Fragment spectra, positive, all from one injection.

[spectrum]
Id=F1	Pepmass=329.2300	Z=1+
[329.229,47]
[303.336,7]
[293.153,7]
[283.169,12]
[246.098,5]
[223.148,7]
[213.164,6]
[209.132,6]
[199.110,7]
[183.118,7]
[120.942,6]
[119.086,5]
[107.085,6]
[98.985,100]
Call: Composition C16H34NaO5+; not identified further. This ion alone may not settle the call. Elutes at 533 s.

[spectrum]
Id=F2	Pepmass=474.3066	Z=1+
[383.209,6]
[243.145,4]
[175.112,5] C12H15O+
[161.096,7] C11H13O+
[147.080,5] C10H11O+
[135.080,10] C9H11O+
[133.066,10] C9H9O+
[121.066,5] C8H9O+
[103.039,32] C4H7O3+
[89.060,8] C4H9O2+
[87.045,19] C4H7O2+
[80.994,5]
[75.080,4] C4H11O+
[74.097,100]
[57.071,18] C4H9+
Call: Ion formula probably C24H44NO8+. Elutes at 501 s.

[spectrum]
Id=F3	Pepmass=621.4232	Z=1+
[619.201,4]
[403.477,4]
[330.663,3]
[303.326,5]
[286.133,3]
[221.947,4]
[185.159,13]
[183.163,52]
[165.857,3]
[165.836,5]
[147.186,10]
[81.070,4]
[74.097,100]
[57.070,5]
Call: Small ions: 74.097 C4H12N+, 57.070 C4H9+. Elutes at 563 s.

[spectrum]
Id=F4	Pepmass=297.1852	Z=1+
[297.185,70] precursor
[283.030,100]
[266.998,32]
[251.178,15]
[237.163,14]
[237.128,18] C17H17O+ (loss of C3H8O)
[225.043,17]
[223.969,20]
[223.111,14]
[209.132,19] C16H17+ (loss of C4H8O2)
[209.095,13]
[159.081,70] C11H11O+ (loss of C9H14O)
[145.101,15] C11H13+ (loss of C9H12O2)
[137.096,30] C9H13O+ (loss of C11H12O)
[135.117,17] C10H15+ (loss of C10H10O2)
[131.086,25] C10H11+ (loss of C10H14O2)
[109.102,21] C8H13+ (loss of C12H12O2)
[107.086,19] C8H11+ (loss of C12H14O2)
[97.101,14] C7H13+
[95.086,30] C7H11+
[91.058,14]
[83.086,16] C6H11+
[83.050,14] C5H7O+
[81.070,26] C6H9+
[73.047,31]
[69.071,17] C5H9+
[67.055,17] C5H7+
[57.070,35] C4H9+
Call: Ion formula probably C20H25O2+. Elutes at 571 s.

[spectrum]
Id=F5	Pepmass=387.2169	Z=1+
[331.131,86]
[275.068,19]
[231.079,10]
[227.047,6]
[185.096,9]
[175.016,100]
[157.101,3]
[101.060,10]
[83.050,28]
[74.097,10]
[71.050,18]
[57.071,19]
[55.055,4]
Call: Small ions: 101.060 C5H9O2+, 83.050 C5H7O+, 74.097 C4H12N+, 71.050 C4H7O+, 57.071 C4H9+. Elutes at 543 s.

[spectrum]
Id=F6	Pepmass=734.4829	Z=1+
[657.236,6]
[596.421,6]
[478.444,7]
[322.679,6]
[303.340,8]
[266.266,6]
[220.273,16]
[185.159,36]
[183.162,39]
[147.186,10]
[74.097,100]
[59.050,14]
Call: Small ions: 74.097 C4H12N+, 59.050 C3H7O+. Elutes at 562 s.

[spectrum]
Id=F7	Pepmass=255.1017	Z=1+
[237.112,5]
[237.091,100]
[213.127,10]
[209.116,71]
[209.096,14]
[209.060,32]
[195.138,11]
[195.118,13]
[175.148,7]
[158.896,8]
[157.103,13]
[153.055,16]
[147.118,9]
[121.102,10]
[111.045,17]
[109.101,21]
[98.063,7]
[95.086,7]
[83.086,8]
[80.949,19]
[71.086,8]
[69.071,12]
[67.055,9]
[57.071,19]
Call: Ion formula probably C16H15O3+. This ion alone may not settle the call. Elutes at 513 s.

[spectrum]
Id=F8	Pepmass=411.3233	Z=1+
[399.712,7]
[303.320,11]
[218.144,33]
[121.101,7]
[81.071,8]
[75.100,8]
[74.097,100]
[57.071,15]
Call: Small ions: 121.101 C9H13+, 81.071 C6H9+, 74.097 C4H12N+, 57.071 C4H9+. Elutes at 488 s.

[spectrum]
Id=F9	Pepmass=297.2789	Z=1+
[283.031,100]
[266.999,42]
[247.242,24] C18H31+ (loss of CH6O2)
[135.117,15] C10H15+ (loss of C9H22O2)
[121.101,35] C9H13+ (loss of C10H24O2)
[114.954,11]
[111.080,14] C7H11O+ (loss of C12H26O)
[107.086,17] C8H11+ (loss of C11H26O2)
[98.934,11]
[97.101,22] C7H13+
[95.086,38] C7H11+
[93.070,21] C7H9+
[91.058,19]
[83.086,26] C6H11+
[81.070,32] C6H9+
[74.097,13]
[73.047,25]
[71.086,11] C5H11+
[69.070,39] C5H9+
[67.055,27] C5H7+
[57.071,44] C4H9+
[55.055,21] C4H7+
Call: Composition C19H37O2+; not identified further. Likely class: Fatty Acyls. Elutes at 653 s.

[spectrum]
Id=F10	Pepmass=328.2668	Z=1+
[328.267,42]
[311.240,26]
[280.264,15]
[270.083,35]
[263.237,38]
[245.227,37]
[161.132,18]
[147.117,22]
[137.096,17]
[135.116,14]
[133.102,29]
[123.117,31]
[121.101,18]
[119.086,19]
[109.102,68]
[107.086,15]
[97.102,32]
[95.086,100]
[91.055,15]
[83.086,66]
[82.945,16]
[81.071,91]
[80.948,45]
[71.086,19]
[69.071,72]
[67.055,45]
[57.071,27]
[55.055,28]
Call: Precursor loses NH3 to 311.240, CH4S to 280.264. Small ions: 123.117 C9H15+, 121.101 C9H13+, 119.086 C9H11+, 109.102 C8H13+, 107.086 C8H11+, 97.102 C7H13+, 95.086 C7H11+, 91.055 C7H7+, 83.086 C6H11+, 81.071 C6H9+, 71.086 C5H11+, 69.071 C5H9+, 67.055 C5H7+, 57.071 C4H9+, 55.055 C4H7+. Ranked ion formulas (unconfirmed): C19H38NOS+ 0.38. Elutes at 642 s.

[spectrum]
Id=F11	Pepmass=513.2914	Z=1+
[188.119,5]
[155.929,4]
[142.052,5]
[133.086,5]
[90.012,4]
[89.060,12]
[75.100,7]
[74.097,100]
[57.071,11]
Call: Small ions: 133.086 C6H13O3+, 89.060 C4H9O2+, 74.097 C4H12N+. Elutes at 648 s.

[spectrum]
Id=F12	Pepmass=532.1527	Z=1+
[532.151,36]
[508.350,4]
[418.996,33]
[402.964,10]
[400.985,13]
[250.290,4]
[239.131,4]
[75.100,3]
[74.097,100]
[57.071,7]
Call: Small ions: 74.097 C4H12N+, 57.071 C4H9+. Elutes at 510 s.

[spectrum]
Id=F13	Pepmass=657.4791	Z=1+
[221.879,7]
[180.863,4]
[178.782,4]
[175.133,5] C9H19O3+
[125.886,4]
[124.843,4]
[117.092,16] C6H13O2+
[109.858,4]
[105.879,4]
[78.960,4]
[74.097,19]
[59.050,100] C3H7O+
[57.034,5] C3H5O+
Call: [M+H]+ of C33H68O12, probably PPG (11), CC(O)COC(C)COC(C)COC(C)COC(C)COC(C)COC(C)COC(C)COC(C)COC(C)COC(C)CO. A better scan would help confirm this. Elutes at 541 s.
Candidates for C33H68O12 [M+H]+, with the chance of each: 72% PPG (11), CC(O)COC(C)COC(C)COC(C)COC(C)COC(C)COC(C)COC(C)COC(C)COC(C)COC(C)CO; 28% something else

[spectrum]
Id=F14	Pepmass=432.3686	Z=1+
[409.386,6]
[393.822,6]
[273.338,5]
[233.038,5]
[219.248,17]
[74.097,100] C4H12N+
[60.902,4]
[57.890,5]
[57.070,11] C4H9+
Call: Ion formula probably C24H50NO5+. Elutes at 548 s.

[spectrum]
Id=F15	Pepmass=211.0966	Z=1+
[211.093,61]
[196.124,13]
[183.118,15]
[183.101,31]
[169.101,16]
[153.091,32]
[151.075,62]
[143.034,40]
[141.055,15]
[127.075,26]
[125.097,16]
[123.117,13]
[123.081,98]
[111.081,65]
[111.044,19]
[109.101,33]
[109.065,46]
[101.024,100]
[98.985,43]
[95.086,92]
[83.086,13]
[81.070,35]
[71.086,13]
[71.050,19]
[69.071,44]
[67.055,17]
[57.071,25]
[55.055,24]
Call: Precursor loses CO to 183.101, C2H4O2 to 151.075, C5H8 to 143.034, C3H2O3 to 125.097. Ranked ion formulas (unconfirmed): C11H15O4+ 0.76. Assuming C11H15O4+: main product ions: 153.091 C9H13O2+, 151.075 C9H11O2+, 143.034 C6H7O4+, 141.055 C7H9O3+, 127.075 C7H11O2+, 125.097 C8H13O+, 123.117 C9H15+, 123.081 C8H11O+, 111.081 C7H11O+, 111.044 C6H7O2+, 109.101 C8H13+, 109.065 C7H9O+, 101.024 C4H5O3+, 95.086 C7H11+, 83.086 C6H11+, 81.070 C6H9+, 71.086 C5H11+, 71.050 C4H7O+, 69.071 C5H9+, 67.055 C5H7+, 57.071 C4H9+, 55.055 C4H7+. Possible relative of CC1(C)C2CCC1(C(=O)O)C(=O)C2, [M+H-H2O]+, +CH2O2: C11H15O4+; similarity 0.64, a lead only. Elutes at 599 s.

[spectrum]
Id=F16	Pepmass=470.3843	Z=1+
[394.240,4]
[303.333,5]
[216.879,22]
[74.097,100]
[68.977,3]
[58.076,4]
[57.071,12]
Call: Ranked ion formulas (unconfirmed): C27H52NO5+ 0.64. If right, neutral C27H51NO5, [M+H]+. Assuming C27H52NO5+: fragment formulas: 74.097 C4H12N+, 57.071 C4H9+. Elutes at 621 s.

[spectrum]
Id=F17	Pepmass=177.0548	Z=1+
[171.948,4]
[159.117,3]
[153.937,33]
[149.023,100] C8H5O3+ (loss of C2H4)
[146.962,9]
[135.927,17]
[131.086,3]
[128.951,11]
[121.029,6] C7H5O2+ (loss of C3H4O)
[94.900,8]
[93.070,4]
[55.935,5]
Call: Tentatively Monoethyl phthalate, CCOC(=O)c1ccccc1C(=O)O (C10H10O4, [M+H-H2O]+). Elutes at 495 s.
Candidates for C10H10O4 [M+H-H2O]+, with the chance of each: 65% Monoethyl phthalate, CCOC(=O)c1ccccc1C(=O)O; 35% something else

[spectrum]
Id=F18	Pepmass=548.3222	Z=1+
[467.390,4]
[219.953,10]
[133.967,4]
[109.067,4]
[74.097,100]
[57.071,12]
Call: Small ions: 74.097 C4H12N+, 57.071 C4H9+. Elutes at 491 s.

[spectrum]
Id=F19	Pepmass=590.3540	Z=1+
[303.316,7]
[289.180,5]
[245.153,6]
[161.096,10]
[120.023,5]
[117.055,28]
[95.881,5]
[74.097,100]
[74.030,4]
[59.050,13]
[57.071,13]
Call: Small ions: 117.055 C5H9O3+, 74.097 C4H12N+, 59.050 C3H7O+, 57.071 C4H9+. Elutes at 520 s.

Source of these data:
Source given for the study: environmental samples
Instrument: Q Exactive HF
Preparation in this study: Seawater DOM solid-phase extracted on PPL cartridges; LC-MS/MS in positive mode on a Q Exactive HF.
Setting: incubation experiment E3
Method: LC-MS/MS positive mode, Q Exactive HF
Material: seawater dissolved organic matter
Extract: PPL solid-phase extraction
Project: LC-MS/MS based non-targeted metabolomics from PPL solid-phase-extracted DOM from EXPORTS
Tags: DOM, LC-MS/MS
